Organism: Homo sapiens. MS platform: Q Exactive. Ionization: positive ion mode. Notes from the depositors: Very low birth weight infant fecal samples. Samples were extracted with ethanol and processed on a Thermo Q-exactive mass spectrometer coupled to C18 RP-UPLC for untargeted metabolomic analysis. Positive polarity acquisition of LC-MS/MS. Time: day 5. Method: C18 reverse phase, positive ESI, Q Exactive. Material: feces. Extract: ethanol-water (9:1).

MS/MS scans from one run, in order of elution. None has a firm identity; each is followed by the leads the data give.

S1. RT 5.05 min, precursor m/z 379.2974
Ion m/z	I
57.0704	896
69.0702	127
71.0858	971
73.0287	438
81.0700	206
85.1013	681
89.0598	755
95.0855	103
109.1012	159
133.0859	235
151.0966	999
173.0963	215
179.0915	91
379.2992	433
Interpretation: Low-mass fragments fit 109.1012 C8H13+, 95.0855 C7H11+, 89.0598 C4H9O2+, 85.1013 C6H13+, 81.0700 C6H9+, 73.0287 C3H5O2+, 71.0858 C5H11+, 69.0702 C5H9+, 57.0704 C4H9+. Candidate ion formulas, none certain: C20H44O4P+ 0.39. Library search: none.

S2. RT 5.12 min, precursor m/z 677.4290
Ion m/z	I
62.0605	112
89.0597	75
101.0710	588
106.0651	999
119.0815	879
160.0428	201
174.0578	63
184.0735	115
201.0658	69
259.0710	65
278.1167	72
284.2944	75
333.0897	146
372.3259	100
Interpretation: Low-mass fragments fit 119.0815 C4H11N2O2+, 106.0651 C7H8N+, 101.0710 C4H9N2O+, 89.0597 C4H9O2+, 62.0605 C2H8NO+. Formula: undetermined. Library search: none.

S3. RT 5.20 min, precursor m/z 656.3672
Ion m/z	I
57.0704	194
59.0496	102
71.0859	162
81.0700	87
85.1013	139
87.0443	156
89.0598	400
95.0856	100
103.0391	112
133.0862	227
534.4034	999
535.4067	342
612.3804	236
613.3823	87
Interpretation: Low-mass fragments fit 133.0862 C6H13O3+, 103.0391 C4H7O3+, 95.0856 C7H11+, 89.0598 C4H9O2+, 87.0443 C4H7O2+, 85.1013 C6H13+, 81.0700 C6H9+, 71.0859 C5H11+, 59.0496 C3H7O+, 57.0704 C4H9+. Formula: undetermined. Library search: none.

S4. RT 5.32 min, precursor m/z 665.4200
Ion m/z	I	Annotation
57.0704	537	C4H9+
59.0496	406	C3H7O+
69.0702	281	C5H9+
71.0858	455	C5H11+
81.0702	364	C6H9+
85.1015	294	C6H13+
87.0442	332	C4H7O2+
89.0598	997
95.0856	390	C7H11+
125.0958	294	C8H13O+
133.0860	542
185.1173	459	C10H17O3+
211.0941	507	C9H16NaO4+
665.4214	999	precursor
Interpretation: Best ion formula, uncertain: C35H62NaO10+.

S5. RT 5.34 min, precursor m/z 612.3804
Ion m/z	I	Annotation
57.0704	37
71.0858	34
81.0700	29
89.0598	54
95.0855	32
109.1014	24
183.1021	29
195.1013	23
422.3055	44
439.3295	47	C26H44N2NaO2+
494.3730	22
534.4031	999	C32H53N3NaO2+ (CH2O2S lost)
535.4062	367
612.3807	389	precursor
Interpretation: Ion C33H55N3NaO4S+, likely [M+Na]+ of C33H55N3O4S; structure open. Another ion of the same compound would help confirm this. (p = 0.86)

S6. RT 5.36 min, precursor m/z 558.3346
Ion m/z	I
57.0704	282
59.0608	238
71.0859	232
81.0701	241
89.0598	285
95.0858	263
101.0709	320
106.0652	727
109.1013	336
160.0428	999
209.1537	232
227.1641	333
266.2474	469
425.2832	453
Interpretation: Low-mass fragments fit 109.1013 C8H13+, 106.0652 C7H8N+, 101.0709 C4H9N2O+, 95.0858 C7H11+, 89.0598 C4H9O2+, 81.0701 C6H9+, 71.0859 C5H11+, 59.0608 C2H7N2+, 57.0704 C4H9+. Formula: undetermined. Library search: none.

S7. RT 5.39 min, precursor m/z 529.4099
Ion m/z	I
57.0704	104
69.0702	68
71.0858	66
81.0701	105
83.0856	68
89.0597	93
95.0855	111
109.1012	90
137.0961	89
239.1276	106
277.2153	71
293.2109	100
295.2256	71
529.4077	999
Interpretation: Candidate ion formulas, none certain: C30H57O7+ 0.81. The first would be C30H56O7 as [M+H]+. If C30H57O7+: assigned ions: 295.2256 C18H31O3+, 277.2153 C18H29O2+, 239.1276 C13H19O4+, 137.0961 C9H13O+, 109.1012 C8H13+, 95.0855 C7H11+, 83.0856 C6H11+, 81.0701 C6H9+, 71.0858 C5H11+, 69.0702 C5H9+, 57.0704 C4H9+. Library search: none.

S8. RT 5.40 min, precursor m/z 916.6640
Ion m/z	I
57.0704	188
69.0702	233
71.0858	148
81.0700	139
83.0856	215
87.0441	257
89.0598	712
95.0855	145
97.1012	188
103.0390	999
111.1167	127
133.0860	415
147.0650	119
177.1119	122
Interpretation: Low-mass fragments fit 133.0860 C6H13O3+, 111.1167 C8H15+, 103.0390 C4H7O3+, 97.1012 C7H13+, 95.0855 C7H11+, 89.0598 C4H9O2+, 87.0441 C4H7O2+, 83.0856 C6H11+, 81.0700 C6H9+, 71.0858 C5H11+, 69.0702 C5H9+, 57.0704 C4H9+. Formula: undetermined. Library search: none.

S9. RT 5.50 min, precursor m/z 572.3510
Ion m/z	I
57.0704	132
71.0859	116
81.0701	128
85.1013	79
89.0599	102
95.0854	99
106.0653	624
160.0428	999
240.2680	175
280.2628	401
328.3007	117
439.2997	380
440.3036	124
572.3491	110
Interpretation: Low-mass fragments fit 106.0653 C7H8N+, 95.0854 C7H11+, 89.0599 C4H9O2+, 85.1013 C6H13+, 81.0701 C6H9+, 71.0859 C5H11+, 57.0704 C4H9+. Candidate ion formulas, none certain: C32H50N3O4S+ 0.10. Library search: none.

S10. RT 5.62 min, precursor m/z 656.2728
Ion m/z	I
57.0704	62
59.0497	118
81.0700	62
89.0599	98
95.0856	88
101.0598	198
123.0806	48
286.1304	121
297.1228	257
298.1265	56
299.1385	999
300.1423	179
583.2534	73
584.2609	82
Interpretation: Low-mass fragments fit 101.0598 C5H9O2+, 95.0856 C7H11+, 89.0599 C4H9O2+, 81.0700 C6H9+, 59.0497 C3H7O+, 57.0704 C4H9+. Formula: undetermined. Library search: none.

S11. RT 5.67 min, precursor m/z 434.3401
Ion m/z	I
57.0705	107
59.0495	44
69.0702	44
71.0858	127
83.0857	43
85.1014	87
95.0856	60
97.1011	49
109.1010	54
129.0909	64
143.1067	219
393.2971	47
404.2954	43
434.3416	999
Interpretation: Low-mass fragments fit 143.1067 C8H15O2+, 109.1010 C8H13+, 97.1011 C7H13+, 95.0856 C7H11+, 85.1014 C6H13+, 83.0857 C6H11+, 71.0858 C5H11+, 69.0702 C5H9+, 59.0495 C3H7O+, 57.0705 C4H9+. Formula: undetermined. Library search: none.

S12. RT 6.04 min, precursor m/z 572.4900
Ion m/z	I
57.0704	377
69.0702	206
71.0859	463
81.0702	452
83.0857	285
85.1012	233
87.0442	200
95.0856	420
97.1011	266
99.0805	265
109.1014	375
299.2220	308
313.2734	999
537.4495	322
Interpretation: Candidate ion formulas, none certain: C33H66NO6+ 0.68. The first would be C33H62O6 as [M+NH4]+. If C33H66NO6+: fragments: 537.4495 C33H61O5+, 313.2734 C19H37O3+, 299.2220 C17H31O4+, 109.1014 C8H13+, 99.0805 C6H11O+, 97.1011 C7H13+, 95.0856 C7H11+, 87.0442 C4H7O2+, 85.1012 C6H13+, 83.0857 C6H11+, 81.0702 C6H9+, 71.0859 C5H11+, 69.0702 C5H9+, 57.0704 C4H9+. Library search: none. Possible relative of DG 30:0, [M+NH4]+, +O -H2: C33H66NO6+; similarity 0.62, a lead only.

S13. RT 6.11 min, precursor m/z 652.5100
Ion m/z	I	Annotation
81.0702	585	C6H9+
107.0857	492	C8H11+
111.0803	612	C7H11O+
139.0756	487	C8H11O2+
141.0913	527	C8H13O2+
151.1121	756	C10H15O+
153.0909	862	C9H13O2+
183.1017	470	C10H15O3+
209.1169	602	C12H17O3+
223.1330	515	C13H19O3+
267.1602	585	C15H23O4+
297.1687	615	C16H25O5+
361.2384	999
411.3622	969
Interpretation: Best ion formula, uncertain: C38H70NO7+. (p = 0.72)

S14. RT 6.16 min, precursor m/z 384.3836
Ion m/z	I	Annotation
55.0548	288	C4H7+
57.0704	491	C4H9+
69.0702	685	C5H9+
71.0859	415	C5H11+
81.0702	444	C6H9+
83.0857	775	C6H11+
85.1014	354	C6H13+
95.0856	307	C7H11+
97.1011	594	C7H13+
109.1015	287	C8H13+
111.1168	421	C8H15+
121.0649	999
366.3714	239	C24H48NO+ (H2O lost)
384.3840	843	precursor
Interpretation: Ion C24H50NO2+, likely [M+H]+ of C24H49NO2; structure open. (p = 0.76)

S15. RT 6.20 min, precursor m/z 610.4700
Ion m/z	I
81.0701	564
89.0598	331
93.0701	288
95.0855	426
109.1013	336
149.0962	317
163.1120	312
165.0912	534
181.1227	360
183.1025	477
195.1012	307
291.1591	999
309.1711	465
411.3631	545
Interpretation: Low-mass fragments fit 163.1120 C11H15O+, 149.0962 C10H13O+, 109.1013 C8H13+, 95.0855 C7H11+, 93.0701 C7H9+, 89.0598 C4H9O2+, 81.0701 C6H9+. Formula: undetermined. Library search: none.

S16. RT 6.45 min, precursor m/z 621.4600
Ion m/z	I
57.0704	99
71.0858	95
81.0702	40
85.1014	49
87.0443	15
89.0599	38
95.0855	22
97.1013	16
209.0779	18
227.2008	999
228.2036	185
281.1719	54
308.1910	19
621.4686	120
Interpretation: Low-mass fragments fit 71.0858 C5H11+, 57.0704 C4H9+. Formula: undetermined. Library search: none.

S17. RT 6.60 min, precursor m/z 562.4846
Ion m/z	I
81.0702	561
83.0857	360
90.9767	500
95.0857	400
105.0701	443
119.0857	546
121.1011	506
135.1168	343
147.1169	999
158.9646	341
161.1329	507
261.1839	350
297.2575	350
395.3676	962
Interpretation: Low-mass fragments fit 161.1329 C12H17+, 147.1169 C11H15+, 135.1168 C10H15+, 121.1011 C9H13+, 119.0857 C9H11+, 105.0701 C8H9+, 95.0857 C7H11+, 83.0857 C6H11+, 81.0702 C6H9+. Candidate ion formulas, none certain: C35H64NO4+ 0.34. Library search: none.

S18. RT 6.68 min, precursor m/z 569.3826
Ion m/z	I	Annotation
57.0704	145	C4H9+
81.0701	172	C6H9+
85.0649	168	C5H9O+
89.0599	151
99.0442	497	C5H7O2+
101.0598	274	C5H9O2+
113.0596	162	C6H9O2+
133.1011	239	C10H13+
175.1116	228	C12H15O+
193.1222	313	C12H17O2+
211.1329	348	C12H19O3+
213.1485	245	C12H21O3+
373.3119	167	C25H41O2+
569.3809	999	precursor
Interpretation: [M+Na]+ of C33H54O6; a weak lead is tris(2-methylheptyl) benzene-1,2,4-tricarboxylate, CCCCCC(C)COC(=O)c1ccc(C(=O)OCC(C)CCCCC)c(C(=O)OCC(C)CCCCC)c1 or something close to it. Likely class: Benzene and substituted derivatives. Another ion of the same compound would help confirm this. (p = 0.52)

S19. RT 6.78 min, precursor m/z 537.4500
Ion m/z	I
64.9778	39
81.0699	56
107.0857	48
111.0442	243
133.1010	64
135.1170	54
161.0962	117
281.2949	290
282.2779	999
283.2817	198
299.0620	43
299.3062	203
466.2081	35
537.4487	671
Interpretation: Low-mass fragments fit 135.1170 C10H15+, 133.1010 C10H13+, 111.0442 C6H7O2+, 81.0699 C6H9+. Formula: undetermined. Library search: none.

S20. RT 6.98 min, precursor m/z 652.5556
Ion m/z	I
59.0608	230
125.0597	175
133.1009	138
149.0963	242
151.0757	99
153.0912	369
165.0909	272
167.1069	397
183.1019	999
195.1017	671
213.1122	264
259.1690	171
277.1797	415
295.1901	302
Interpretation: Low-mass fragments fit 149.0963 C10H13O+, 133.1009 C10H13+, 59.0608 C2H7N2+. Formula: undetermined. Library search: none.

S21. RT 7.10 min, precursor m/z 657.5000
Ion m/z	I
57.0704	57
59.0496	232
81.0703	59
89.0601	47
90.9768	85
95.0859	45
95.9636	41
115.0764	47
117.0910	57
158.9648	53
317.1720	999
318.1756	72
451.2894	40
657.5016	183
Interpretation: Low-mass fragments fit 81.0703 C6H9+, 59.0496 C3H7O+, 57.0704 C4H9+. Formula: undetermined. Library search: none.

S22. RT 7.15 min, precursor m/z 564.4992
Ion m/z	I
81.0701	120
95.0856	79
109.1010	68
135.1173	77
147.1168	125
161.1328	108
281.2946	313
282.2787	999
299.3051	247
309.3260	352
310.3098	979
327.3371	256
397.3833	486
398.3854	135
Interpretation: Low-mass fragments fit 161.1328 C12H17+, 147.1168 C11H15+, 135.1173 C10H15+, 109.1010 C8H13+, 95.0856 C7H11+, 81.0701 C6H9+. Formula: undetermined. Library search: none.

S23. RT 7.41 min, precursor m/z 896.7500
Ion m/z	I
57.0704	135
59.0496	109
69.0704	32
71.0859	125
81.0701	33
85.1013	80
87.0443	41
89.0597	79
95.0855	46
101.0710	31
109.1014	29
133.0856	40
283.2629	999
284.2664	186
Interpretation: Low-mass fragments fit 89.0597 C4H9O2+, 85.1013 C6H13+, 71.0859 C5H11+, 59.0496 C3H7O+, 57.0704 C4H9+. Formula: undetermined. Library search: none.

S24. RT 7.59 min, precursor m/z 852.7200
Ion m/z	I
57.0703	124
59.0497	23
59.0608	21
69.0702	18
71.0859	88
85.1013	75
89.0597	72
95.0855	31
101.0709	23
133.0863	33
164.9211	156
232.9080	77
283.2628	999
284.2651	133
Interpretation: Low-mass fragments fit 89.0597 C4H9O2+, 85.1013 C6H13+, 71.0859 C5H11+, 57.0703 C4H9+. Formula: undetermined. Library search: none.

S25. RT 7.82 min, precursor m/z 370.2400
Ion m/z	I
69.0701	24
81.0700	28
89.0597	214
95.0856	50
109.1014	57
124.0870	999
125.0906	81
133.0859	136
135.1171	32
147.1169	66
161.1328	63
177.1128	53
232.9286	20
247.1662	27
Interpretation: Low-mass fragments fit 161.1328 C12H17+, 147.1169 C11H15+, 124.0870 C6H10N3+, 109.1014 C8H13+, 89.0597 C4H9O2+. Formula: undetermined. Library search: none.
